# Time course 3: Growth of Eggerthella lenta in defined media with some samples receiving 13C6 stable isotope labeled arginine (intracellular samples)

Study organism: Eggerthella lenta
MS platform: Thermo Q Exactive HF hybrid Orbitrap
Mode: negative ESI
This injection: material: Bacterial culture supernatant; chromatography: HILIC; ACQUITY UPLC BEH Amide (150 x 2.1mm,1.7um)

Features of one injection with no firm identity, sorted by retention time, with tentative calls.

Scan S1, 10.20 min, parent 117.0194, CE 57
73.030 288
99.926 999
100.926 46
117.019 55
[M-H]- of C4H6O4, probably Succinic acid, O=C(O)CCC(=O)O. The spectrum may be mixed.

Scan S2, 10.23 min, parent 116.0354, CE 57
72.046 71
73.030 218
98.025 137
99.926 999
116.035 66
Ion formula C4H6NO3-; adduct and structure open. Some main peaks are unassigned, so the spectrum may be mixed. The spectrum may be mixed.

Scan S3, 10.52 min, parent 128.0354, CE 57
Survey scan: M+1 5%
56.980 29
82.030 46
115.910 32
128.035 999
Ion formula C5H6NO3-; adduct and structure open.

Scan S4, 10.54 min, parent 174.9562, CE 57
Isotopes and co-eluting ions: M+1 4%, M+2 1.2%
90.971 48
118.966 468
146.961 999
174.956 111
Reads as calcium adduct ion (CaC3H3O6-).

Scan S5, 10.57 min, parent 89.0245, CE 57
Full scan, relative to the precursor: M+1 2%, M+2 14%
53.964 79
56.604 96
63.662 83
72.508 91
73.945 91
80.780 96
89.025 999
Ion formula probably C3H5O3-. A better scan would help confirm this.

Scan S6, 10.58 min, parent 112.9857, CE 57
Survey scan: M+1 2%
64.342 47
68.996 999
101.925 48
[M-H]- of C2HF3O2, probably Trifluoroacetic acid, O=C(O)C(F)(F)F. A better scan would help confirm this.
Candidates for C2HF3O2 [M-H]-, with the chance of each: Trifluoroacetic acid, O=C(O)C(F)(F)F (0.76); other (0.24)
Fragment ions: m/z 68.996 CF3- (loss of CO2)

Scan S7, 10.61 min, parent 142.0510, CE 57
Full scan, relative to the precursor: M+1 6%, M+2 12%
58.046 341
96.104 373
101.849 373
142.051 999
Ion formula probably C6H8NO3-. Some main peaks are unassigned, so the spectrum may be mixed.

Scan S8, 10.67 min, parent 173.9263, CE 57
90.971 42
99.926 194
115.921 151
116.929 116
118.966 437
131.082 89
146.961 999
Reads as inorganic or metal-containing ion.

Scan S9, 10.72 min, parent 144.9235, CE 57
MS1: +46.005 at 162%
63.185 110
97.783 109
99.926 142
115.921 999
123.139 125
Reads as inorganic or metal-containing ion. A better scan would help confirm this.

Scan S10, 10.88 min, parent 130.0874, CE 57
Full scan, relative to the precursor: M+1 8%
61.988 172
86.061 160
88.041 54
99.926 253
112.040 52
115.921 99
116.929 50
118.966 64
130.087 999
Ion formula C6H12NO2-; adduct and structure open.

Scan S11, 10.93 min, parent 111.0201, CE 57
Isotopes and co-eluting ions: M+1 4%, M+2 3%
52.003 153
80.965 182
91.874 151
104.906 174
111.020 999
Ion formula probably C4H3N2O2-.

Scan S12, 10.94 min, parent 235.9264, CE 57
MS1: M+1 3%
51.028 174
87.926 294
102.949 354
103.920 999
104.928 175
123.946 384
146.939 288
Reads as inorganic or metal-containing ion.

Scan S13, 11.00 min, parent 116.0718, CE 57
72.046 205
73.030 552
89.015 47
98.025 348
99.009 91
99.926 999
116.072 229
Likely formula C5H11NO2 ([M-H]-, ion C5H10NO2-). Some main peaks are unassigned, so the spectrum may be mixed. The spectrum may be mixed.

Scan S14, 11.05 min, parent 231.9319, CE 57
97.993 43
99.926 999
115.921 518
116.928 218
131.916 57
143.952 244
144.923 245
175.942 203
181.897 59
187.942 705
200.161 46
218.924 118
Reads as inorganic or metal-containing ion.

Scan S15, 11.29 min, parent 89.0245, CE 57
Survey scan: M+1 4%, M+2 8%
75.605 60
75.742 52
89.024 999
Ion formula C3H5O3-; adduct and structure open. A better scan would help confirm this.

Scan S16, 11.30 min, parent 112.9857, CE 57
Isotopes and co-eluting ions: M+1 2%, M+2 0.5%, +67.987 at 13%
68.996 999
[M-H]- of C2HF3O2, probably Trifluoroacetic acid, O=C(O)C(F)(F)F. A better scan would help confirm this.
Candidates for C2HF3O2 [M-H]-, with the chance of each: Trifluoroacetic acid, O=C(O)C(F)(F)F (0.76); other (0.24)
Fragment ions: m/z 68.996 CF3- (loss of CO2)

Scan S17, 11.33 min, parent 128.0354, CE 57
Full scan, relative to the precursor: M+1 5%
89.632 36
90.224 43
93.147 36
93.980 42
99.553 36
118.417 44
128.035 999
Ion formula probably C5H6NO3-. A better scan would help confirm this.

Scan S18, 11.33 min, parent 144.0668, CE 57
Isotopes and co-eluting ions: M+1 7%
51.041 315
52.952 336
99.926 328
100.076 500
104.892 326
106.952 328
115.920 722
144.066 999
Ion formula probably C6H10NO3-.

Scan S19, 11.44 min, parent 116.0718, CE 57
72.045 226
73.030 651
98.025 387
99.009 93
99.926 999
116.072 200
Likely formula C5H11NO2 ([M-H]-, ion C5H10NO2-). Some main peaks are unassigned, so the spectrum may be mixed. The spectrum may be mixed.

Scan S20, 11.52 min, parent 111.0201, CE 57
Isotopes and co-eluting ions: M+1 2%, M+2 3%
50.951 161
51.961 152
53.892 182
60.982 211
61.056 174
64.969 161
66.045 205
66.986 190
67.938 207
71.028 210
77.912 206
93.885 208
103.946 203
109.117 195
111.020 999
Ion formula C4H3N2O2-; adduct and structure open. A better scan would help confirm this. Some main peaks are unassigned, so the spectrum may be mixed.

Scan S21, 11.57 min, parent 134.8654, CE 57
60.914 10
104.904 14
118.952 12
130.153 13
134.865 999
Reads as inorganic or metal-containing ion.

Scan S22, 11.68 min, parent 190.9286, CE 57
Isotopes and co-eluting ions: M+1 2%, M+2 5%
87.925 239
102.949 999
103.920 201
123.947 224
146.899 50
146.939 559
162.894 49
Reads as inorganic or metal-containing ion.
